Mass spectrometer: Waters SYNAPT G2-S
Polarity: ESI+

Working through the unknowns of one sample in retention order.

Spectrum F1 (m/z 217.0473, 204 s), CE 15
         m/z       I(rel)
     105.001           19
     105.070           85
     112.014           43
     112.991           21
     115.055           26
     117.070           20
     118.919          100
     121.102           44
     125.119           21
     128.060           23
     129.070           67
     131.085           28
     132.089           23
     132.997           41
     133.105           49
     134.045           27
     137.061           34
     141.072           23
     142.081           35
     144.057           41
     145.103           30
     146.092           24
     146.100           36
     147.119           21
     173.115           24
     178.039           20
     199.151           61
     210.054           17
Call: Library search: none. No formula scored well. By mass alone: 117.070 C9H9+, 115.055 C9H7+, 105.070 C8H9+.

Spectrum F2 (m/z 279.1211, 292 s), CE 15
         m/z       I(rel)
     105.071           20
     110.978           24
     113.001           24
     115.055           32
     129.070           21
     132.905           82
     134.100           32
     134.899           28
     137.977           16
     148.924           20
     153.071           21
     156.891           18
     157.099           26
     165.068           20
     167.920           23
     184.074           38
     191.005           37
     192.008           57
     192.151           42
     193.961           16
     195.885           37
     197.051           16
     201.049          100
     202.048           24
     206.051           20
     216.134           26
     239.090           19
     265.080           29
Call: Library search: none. No formula scored well. By mass alone: 129.070 C10H9+, 115.055 C9H7+, 105.071 C8H9+.

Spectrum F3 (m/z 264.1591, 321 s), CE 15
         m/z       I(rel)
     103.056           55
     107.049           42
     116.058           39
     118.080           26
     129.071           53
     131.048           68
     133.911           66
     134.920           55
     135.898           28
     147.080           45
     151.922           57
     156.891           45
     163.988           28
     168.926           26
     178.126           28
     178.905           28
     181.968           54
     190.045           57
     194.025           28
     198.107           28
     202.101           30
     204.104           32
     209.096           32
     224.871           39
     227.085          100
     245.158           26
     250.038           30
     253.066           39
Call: Tentative composition C15H22NO3+. Much of the strong signal is not assigned to this ion.

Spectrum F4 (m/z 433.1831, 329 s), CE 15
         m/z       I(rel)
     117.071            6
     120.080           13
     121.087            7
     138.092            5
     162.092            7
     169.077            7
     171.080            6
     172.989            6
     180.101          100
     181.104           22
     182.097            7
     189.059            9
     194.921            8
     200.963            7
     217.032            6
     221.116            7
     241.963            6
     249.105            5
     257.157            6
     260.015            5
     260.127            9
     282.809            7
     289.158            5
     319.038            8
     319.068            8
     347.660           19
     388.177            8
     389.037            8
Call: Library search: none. No formula scored well. By mass alone: 138.092 C8H12NO+, 117.071 C9H9+.
